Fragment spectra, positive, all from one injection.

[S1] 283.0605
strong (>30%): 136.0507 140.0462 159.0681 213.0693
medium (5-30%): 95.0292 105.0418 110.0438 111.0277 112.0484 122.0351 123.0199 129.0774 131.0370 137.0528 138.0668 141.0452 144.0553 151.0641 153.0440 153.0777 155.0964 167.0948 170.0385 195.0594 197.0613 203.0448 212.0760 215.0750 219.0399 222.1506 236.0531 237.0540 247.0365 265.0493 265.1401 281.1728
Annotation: Mass differences fit H2O to 265.0493. By mass alone: 144.0553 C8H6N3+, 141.0452 C9H5N2+. No formula scored well. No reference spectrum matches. It comes off at 2.6 min.

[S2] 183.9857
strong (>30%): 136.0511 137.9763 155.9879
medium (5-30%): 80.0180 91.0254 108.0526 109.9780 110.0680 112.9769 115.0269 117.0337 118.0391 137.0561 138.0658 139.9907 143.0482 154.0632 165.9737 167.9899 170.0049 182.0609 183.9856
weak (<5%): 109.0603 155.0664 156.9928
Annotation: Mass differences fit H2O to 165.9737. No formula scored well. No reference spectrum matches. It comes off at 1.0 min.

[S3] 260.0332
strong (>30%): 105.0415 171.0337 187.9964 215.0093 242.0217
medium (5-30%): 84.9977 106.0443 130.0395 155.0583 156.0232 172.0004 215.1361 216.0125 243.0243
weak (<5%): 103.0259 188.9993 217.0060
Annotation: Mass differences fit H2O to 242.0217. Ranked ion formulas (unconfirmed): C9H11NO6P+ 0.75. Top candidate: [M+H]+ of C9H10NO6P. Assuming C9H11NO6P+: assigned ions: 242.0217 C9H9NO5P+, 215.0093 C8H8O5P+, 172.0004 C2H7NO6P+. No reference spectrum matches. It comes off at 2.7 min.

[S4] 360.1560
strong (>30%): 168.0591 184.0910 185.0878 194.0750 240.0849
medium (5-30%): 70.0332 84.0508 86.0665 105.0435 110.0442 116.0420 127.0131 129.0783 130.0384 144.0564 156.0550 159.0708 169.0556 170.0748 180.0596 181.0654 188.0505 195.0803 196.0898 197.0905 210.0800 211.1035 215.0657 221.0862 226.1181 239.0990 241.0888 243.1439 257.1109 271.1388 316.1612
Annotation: By mass alone: 156.0550 C9H6N3+. No formula scored well. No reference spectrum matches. It comes off at 1.8 min.

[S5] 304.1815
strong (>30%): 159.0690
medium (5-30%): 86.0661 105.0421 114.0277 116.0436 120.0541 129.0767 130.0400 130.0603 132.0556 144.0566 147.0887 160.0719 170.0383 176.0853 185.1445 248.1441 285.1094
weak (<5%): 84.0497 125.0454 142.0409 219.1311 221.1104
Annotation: By mass alone: 132.0556 C7H6N3+, 130.0400 C7H4N3+. No formula scored well. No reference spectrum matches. It comes off at 2.6 min.

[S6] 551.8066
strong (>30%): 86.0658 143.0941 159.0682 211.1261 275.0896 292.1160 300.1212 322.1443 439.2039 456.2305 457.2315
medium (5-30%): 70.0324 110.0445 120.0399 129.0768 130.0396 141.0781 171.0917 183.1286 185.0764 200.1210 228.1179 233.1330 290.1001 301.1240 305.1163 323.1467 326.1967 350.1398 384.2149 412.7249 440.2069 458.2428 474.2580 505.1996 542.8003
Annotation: By mass alone: 171.0917 C11H11N2+, 130.0396 C7H4N3+. No formula scored well. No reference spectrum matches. It comes off at 2.8 min.

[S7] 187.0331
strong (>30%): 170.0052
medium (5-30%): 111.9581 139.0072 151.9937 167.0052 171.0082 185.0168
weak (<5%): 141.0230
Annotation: Mass differences fit NH3 to 170.0052. Ranked ion formulas (unconfirmed): C10H7N2S+ 0.24. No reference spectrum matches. It comes off at 0.4 min.

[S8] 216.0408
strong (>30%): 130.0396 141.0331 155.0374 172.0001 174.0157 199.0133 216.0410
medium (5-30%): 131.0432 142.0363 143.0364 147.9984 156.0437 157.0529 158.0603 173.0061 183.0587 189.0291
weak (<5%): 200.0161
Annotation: Reads as metal adduct ion. It comes off at 2.8 min.

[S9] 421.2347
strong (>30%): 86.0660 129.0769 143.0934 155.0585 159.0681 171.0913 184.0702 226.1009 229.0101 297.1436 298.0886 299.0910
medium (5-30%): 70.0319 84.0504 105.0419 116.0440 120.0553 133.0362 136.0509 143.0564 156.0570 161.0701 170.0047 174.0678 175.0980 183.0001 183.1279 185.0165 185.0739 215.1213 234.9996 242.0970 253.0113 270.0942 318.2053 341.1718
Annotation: By mass alone: 171.0913 C11H11N2+, 120.0553 C6H6N3+. No formula scored well. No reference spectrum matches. It comes off at 2.7 min.

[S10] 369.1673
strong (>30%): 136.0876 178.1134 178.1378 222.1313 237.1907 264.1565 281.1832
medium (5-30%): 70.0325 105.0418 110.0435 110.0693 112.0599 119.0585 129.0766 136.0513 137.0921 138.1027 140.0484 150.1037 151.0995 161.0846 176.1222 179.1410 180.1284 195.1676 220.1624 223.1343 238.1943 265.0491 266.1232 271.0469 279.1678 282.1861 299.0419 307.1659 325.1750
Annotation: No formula scored well. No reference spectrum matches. It comes off at 2.5 min.

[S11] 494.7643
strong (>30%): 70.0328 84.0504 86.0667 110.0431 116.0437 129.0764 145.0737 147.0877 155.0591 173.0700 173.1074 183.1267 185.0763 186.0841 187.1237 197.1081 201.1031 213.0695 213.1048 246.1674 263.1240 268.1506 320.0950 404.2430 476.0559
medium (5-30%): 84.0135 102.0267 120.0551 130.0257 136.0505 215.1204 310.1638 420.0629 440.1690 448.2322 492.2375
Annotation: By mass alone: 173.1074 C11H13N2+, 120.0551 C6H6N3+. No formula scored well. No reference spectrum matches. It comes off at 2.4 min.

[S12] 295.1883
strong (>30%): 277.1774 [C15H26NaO3+ (loss of H2O)] 295.1892 [C15H28NaO4+ (precursor)]
medium (5-30%): 161.0848 235.1274 249.1801 259.1652 278.1799
weak (<5%): 231.1684
Annotation: Ion formula probably C15H28NaO4+. It comes off at 2.8 min.

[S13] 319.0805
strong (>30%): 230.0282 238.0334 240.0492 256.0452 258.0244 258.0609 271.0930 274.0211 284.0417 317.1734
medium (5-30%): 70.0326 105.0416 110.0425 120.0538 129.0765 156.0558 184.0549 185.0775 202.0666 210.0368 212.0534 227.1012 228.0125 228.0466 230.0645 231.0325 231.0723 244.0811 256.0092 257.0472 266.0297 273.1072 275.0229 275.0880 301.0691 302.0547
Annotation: Mass differences fit H2O to 301.0691, H2O + NH3 to 284.0417, C2H7N to 274.0211. No formula scored well. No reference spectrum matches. It comes off at 2.4 min.

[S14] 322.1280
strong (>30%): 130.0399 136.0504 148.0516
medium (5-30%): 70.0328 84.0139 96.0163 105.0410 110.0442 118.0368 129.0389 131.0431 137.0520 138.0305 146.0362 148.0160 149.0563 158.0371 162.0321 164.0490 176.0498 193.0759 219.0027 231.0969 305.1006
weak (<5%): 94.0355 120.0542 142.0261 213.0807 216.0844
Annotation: Mass differences fit NH3 to 305.1006. By mass alone: 130.0399 C7H4N3+. No formula scored well. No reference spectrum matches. It comes off at 1.8 min.

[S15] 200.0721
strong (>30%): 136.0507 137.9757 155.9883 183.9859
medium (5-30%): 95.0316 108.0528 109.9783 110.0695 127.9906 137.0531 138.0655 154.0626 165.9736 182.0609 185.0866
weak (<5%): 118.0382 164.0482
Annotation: Mass differences fit H2O to 182.0609. By mass alone: 138.0655 C6H8N3O+. No formula scored well. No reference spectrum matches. It comes off at 1.0 min.

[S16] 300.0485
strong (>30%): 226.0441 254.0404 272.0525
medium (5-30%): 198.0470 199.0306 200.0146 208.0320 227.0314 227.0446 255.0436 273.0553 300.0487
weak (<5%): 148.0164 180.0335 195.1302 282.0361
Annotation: Mass differences fit CO to 272.0525. No formula scored well. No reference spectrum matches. It comes off at 2.4 min.

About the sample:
Organism or sample type: Xerocomus spadiceus
Mass spectrometer: impact HD
Setting: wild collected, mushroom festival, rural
Extract: methanol
Material: mushroom fruiting body tissue
Data set: Mount Pisgah Mushrooms 2019 Samples
Keywords: Mushrooms, Mount Pisgah
